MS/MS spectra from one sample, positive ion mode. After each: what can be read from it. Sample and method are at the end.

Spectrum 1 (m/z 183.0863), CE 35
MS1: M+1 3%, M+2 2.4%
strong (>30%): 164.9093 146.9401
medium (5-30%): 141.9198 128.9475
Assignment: Ion formula probably C6H15O6+. Much of the strong signal is not assigned to this ion. RT 58.0 min.

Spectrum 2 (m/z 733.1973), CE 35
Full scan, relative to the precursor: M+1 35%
strong (>30%): 519.1059 271.0609 [C15H11O5+]
medium (5-30%): 647.0948
Assignment: Ion formula probably C34H37O18+. RT 58.0 min.

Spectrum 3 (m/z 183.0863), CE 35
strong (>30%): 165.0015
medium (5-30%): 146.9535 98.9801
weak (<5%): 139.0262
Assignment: Reads as inorganic or metal-containing ion. This scan alone may not settle the call. RT 58.5 min.

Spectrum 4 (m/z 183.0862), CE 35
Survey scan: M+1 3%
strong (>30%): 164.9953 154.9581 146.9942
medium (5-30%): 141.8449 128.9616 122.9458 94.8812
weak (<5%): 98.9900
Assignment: Ion formula probably C6H15O6+. Much of the strong signal is not assigned to this ion. RT 59.0 min.

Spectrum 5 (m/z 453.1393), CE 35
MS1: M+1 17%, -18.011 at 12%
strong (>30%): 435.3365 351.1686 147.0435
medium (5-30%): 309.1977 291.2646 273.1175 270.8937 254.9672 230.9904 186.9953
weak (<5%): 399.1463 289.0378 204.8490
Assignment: Ion formula probably C21H25O11+. Much of the strong signal is not assigned to this ion. RT 59.3 min.

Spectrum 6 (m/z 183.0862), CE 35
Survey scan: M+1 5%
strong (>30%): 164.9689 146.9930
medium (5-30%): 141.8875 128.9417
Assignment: Ion formula probably C6H15O6+. Much of the strong signal is not assigned to this ion. RT 59.6 min.

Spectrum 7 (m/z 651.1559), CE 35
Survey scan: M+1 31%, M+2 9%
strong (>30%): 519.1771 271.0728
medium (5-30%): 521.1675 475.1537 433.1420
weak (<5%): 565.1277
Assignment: Tentative formulas, best first: C21H37N2O17P2+ 0.22. RT 59.9 min.

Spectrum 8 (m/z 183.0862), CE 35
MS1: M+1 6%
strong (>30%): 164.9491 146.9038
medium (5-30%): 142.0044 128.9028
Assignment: Ion formula probably C6H15O6+. Much of the strong signal is not assigned to this ion. RT 60.1 min.

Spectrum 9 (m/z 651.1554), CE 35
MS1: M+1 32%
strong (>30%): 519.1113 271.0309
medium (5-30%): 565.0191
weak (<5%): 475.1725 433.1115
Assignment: Tentative formulas, best first: C29H31O17+ 0.86; C21H37N2O17P2+ 0.11. The first would be C29H30O17 as [M+H]+. Under C29H31O17+: assigned ions: 519.1113 C24H23O13+, 433.1115 C21H21O10+, 271.0309 C7H11O11+. RT 60.4 min.

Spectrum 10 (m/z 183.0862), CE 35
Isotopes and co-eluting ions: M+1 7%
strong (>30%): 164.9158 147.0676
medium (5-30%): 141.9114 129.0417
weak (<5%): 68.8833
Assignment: Ion formula probably C6H15O6+. Much of the strong signal is not assigned to this ion. RT 60.7 min.

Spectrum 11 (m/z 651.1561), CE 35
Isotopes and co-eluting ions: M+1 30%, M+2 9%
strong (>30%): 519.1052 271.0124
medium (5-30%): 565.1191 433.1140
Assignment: The ion is C29H31O17+. This scan alone may not settle the call. RT 60.8 min.

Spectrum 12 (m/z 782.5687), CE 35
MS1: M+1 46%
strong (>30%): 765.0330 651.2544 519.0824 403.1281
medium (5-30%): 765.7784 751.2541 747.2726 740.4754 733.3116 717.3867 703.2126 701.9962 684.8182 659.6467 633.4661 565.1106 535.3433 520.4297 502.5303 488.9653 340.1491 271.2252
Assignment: Ion formula probably C44H81NO8P+. Much of the strong signal is not assigned to this ion. RT 61.2 min.

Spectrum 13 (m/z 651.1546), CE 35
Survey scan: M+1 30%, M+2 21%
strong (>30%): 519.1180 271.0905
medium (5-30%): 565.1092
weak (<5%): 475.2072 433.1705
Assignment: The ion is C29H31O17+. This scan alone may not settle the call. Much of the strong signal is not assigned to this ion. RT 61.4 min.

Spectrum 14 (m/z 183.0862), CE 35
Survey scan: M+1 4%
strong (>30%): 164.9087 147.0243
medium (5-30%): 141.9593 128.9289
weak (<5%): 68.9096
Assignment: Ion formula probably C6H15O6+. Much of the strong signal is not assigned to this ion. RT 64.5 min.

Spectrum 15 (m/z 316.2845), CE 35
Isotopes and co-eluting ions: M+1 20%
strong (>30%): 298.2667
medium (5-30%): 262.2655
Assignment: Ion formula probably C18H38NO3+. Much of the strong signal is not assigned to this ion. RT 64.5 min.

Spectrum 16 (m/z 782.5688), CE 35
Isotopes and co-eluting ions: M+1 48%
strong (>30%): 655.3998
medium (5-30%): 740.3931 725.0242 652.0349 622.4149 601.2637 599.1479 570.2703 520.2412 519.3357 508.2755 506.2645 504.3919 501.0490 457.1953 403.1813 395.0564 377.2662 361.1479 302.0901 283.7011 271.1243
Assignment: Ion formula probably C44H81NO8P+. Much of the strong signal is not assigned to this ion. RT 64.9 min.

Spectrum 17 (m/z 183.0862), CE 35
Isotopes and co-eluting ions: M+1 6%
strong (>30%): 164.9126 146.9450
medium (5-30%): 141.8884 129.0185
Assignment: Ion formula probably C6H15O6+. This scan alone may not settle the call. Much of the strong signal is not assigned to this ion. RT 65.0 min.

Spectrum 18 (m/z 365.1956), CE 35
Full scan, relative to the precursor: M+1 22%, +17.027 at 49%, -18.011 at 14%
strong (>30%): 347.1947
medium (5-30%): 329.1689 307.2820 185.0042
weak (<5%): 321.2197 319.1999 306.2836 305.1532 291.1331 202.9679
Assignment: Ion formula probably C20H29O6+. Much of the strong signal is not assigned to this ion. RT 65.1 min.

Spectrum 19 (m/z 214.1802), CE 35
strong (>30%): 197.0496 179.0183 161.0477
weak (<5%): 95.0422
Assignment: Ion formula probably C12H24NO2+. Much of the strong signal is not assigned to this ion. RT 65.2 min.

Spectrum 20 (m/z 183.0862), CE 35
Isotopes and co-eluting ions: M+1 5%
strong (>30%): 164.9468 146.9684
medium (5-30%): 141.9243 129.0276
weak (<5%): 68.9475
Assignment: Ion formula probably C6H15O6+. This scan alone may not settle the call. Much of the strong signal is not assigned to this ion. RT 65.9 min.

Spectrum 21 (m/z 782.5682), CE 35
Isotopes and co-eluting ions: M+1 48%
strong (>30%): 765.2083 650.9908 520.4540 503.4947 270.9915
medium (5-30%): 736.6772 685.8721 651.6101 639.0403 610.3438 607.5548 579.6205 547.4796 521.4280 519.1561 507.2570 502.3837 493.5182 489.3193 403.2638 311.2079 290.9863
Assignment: Ion formula probably C44H81NO8P+. This scan alone may not settle the call. Much of the strong signal is not assigned to this ion. RT 66.0 min.

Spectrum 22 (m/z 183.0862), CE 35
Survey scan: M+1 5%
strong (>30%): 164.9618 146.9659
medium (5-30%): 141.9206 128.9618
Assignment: Ion formula probably C6H15O6+. This scan alone may not settle the call. Much of the strong signal is not assigned to this ion. RT 66.5 min.

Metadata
Listed for the study as a whole: Petroselinum crispum, blank sample
Instrument: LTQ-FT (Thermo Fisher Scientific)
Run details: organism: Petroselinum crispum; treatment: greenhouse grown, 34S labeled; tissue: shoot
Data set: LC-MS analysis of parsley
